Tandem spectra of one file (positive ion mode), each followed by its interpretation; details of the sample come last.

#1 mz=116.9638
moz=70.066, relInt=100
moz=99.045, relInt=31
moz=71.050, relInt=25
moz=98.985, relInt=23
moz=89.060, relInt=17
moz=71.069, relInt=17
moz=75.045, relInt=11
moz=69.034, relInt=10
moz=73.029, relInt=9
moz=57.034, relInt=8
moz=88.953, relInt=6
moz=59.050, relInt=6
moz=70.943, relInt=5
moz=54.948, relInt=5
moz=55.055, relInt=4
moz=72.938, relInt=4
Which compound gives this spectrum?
Unknown. RT = 0.4 min

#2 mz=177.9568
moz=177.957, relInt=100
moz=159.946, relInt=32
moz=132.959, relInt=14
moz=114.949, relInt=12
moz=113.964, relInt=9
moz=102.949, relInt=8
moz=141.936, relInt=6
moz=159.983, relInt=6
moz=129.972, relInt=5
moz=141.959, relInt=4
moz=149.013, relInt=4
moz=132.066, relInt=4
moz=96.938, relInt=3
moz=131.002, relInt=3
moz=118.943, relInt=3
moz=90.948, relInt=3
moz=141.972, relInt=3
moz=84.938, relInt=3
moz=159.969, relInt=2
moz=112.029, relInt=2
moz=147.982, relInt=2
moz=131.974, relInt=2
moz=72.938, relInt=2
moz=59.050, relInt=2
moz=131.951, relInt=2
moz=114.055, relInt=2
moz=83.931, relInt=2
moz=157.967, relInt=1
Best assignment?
Reads as inorganic or metal-containing ion. RT = 0.4 min

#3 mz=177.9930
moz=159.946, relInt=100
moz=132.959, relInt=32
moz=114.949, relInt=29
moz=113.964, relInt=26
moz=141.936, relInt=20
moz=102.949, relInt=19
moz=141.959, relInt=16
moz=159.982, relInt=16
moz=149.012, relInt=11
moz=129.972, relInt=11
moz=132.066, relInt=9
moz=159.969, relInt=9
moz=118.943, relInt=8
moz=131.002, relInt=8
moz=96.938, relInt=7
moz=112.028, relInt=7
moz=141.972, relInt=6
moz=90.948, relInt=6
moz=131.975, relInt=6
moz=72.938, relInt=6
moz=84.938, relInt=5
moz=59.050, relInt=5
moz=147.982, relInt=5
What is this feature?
Reads as inorganic or metal-containing ion. RT = 0.5 min

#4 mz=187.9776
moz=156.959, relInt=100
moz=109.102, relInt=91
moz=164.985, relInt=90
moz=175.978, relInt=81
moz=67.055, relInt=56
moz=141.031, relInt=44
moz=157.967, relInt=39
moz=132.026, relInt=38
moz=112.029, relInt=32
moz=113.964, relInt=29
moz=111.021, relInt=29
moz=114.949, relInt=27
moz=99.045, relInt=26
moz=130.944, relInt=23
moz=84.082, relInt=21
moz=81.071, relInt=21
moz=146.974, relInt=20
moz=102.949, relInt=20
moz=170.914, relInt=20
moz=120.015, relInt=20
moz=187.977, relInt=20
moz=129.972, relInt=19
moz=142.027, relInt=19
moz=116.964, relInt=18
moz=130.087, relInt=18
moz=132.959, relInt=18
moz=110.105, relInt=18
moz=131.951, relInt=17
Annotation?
Precursor loses CH2O to 157.967. RT = 0.4 min

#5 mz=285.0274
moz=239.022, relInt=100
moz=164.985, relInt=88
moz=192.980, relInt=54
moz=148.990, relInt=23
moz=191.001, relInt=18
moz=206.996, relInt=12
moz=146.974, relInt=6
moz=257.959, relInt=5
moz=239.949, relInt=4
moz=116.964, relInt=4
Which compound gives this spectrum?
Probably not a sample metabolite as such: iron adduct ion, FeC7H17O8+. RT = 0.4 min

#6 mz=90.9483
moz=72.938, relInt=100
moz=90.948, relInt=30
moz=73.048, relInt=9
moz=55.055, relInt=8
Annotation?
Precursor loses H2O to 72.938. RT = 0.4 min

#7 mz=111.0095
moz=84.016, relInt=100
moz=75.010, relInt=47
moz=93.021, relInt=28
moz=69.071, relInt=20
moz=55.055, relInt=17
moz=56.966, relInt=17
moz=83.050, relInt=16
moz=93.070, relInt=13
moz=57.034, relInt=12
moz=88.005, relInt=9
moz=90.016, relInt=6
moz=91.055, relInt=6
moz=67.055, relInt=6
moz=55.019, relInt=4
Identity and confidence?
Unassigned. RT = 0.4 min

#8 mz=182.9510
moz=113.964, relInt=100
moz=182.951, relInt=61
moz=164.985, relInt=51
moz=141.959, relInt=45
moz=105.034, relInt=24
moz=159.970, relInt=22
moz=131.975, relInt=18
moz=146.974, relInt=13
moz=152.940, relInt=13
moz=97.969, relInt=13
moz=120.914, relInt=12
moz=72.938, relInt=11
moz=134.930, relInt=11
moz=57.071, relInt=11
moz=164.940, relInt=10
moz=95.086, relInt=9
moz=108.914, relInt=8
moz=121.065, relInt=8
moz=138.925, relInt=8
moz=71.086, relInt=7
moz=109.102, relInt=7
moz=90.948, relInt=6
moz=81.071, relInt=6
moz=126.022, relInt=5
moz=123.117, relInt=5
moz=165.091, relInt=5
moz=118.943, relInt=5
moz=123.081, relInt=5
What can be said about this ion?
Probably not a sample metabolite as such: iron adduct ion, FeC3H8O3Cl+. RT = 0.5 min

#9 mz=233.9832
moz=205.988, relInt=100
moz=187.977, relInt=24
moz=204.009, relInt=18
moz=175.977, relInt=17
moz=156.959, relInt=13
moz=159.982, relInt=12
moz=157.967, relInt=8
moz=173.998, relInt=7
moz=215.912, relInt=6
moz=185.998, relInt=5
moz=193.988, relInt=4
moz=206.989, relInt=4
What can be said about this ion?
Reads as inorganic or metal-containing ion. RT = 0.4 min

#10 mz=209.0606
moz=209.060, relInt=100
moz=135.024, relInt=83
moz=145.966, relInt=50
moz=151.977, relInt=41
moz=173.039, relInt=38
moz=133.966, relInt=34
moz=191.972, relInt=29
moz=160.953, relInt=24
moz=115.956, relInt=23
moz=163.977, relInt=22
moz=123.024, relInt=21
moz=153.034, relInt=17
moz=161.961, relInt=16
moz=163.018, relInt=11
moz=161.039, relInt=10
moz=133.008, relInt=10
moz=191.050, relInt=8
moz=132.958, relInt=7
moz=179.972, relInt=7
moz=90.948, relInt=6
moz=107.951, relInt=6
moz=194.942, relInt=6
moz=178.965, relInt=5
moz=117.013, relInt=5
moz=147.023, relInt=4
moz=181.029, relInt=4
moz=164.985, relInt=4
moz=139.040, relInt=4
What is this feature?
Precursor loses 2 H2O to 173.039, C2H6O to 163.018. RT = 0.4 min

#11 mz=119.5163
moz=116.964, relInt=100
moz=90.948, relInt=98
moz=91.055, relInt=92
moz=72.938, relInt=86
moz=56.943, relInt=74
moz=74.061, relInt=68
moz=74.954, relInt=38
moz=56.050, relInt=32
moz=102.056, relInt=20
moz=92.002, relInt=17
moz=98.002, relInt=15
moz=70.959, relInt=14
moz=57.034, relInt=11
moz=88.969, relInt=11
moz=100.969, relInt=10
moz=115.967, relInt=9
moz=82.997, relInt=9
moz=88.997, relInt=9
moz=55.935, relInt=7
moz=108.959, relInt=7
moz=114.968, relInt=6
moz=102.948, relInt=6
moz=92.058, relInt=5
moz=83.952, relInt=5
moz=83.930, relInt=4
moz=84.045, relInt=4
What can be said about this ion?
Unassigned. RT = 0.4 min

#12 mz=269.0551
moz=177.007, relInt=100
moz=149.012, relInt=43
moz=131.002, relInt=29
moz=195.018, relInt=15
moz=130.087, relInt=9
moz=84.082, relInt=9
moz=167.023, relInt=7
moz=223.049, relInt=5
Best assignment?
Reads as metal adduct ion. RT = 0.5 min

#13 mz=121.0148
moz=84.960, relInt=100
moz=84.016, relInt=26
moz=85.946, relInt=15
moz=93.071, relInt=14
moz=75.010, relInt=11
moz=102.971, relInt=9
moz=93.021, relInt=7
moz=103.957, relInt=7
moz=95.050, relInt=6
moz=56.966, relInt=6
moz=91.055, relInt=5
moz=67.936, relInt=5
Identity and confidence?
Precursor loses CH2O2 to 75.010. RT = 0.4 min

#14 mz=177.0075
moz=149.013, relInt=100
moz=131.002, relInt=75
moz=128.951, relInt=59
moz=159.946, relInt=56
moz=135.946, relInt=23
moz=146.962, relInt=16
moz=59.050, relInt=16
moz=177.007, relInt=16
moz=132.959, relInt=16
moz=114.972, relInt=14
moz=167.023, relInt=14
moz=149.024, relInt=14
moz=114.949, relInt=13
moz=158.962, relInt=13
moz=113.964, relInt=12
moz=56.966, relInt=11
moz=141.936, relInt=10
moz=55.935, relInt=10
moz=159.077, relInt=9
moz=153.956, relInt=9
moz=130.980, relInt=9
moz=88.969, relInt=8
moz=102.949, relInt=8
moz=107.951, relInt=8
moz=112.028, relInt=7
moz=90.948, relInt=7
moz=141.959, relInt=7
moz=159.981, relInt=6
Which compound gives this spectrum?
Reads as inorganic or metal-containing ion. RT = 0.5 min

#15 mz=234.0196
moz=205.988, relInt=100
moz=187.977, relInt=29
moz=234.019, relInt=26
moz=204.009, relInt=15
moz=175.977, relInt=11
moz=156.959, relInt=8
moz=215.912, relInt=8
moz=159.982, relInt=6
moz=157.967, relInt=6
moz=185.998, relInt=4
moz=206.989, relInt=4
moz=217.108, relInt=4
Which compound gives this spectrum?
Reads as inorganic or metal-containing ion. RT = 0.4 min

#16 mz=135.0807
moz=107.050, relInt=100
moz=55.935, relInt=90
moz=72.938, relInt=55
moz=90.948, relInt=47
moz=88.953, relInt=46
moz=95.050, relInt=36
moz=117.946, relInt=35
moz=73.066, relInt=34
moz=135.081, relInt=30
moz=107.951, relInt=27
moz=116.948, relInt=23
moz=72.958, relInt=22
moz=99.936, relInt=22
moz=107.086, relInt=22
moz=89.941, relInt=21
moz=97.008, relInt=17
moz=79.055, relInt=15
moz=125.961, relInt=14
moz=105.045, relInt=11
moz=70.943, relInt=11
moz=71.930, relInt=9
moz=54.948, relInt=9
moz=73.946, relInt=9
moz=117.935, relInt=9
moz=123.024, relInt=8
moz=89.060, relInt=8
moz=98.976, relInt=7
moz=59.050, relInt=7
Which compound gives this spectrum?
Ion formula C9H11O+; adduct and structure open. This scan alone may not settle the call. Some main peaks are unassigned, so the spectrum may be mixed. RT = 0.5 min

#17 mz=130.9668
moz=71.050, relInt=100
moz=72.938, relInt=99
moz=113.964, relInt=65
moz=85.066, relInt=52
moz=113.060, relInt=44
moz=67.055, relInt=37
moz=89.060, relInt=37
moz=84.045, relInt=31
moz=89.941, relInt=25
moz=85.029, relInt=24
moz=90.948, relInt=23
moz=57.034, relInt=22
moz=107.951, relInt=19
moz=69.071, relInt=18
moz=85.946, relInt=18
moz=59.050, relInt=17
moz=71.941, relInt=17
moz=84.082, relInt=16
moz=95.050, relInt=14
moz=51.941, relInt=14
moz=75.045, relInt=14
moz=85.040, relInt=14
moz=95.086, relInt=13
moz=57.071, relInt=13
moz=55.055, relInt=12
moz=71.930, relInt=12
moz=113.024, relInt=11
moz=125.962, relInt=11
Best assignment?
Precursor loses CH3NO to 85.946. RT = 0.5 min

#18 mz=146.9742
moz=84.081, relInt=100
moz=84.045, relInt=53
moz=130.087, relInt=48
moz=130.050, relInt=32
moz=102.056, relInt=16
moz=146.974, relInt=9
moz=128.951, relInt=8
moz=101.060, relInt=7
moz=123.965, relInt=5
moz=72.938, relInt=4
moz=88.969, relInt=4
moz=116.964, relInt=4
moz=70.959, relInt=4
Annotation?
No confident match or formula. RT = 0.4 min

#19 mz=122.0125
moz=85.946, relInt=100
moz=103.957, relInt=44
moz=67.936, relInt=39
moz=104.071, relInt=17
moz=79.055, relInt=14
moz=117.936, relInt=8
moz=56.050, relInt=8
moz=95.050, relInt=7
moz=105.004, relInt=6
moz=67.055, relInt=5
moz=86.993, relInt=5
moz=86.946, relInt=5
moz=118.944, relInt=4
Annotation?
No confident match or formula. RT = 0.5 min

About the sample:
Source: Mus musculus
Mass spectrometer: Q-Exactive
Study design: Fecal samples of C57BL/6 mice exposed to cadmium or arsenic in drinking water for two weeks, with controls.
Sample: strain: C57BL/6; time: 2 weeks exposure; medium: drinking water; material: feces; method: nanoLC Q-Exactive positive DDA
Title: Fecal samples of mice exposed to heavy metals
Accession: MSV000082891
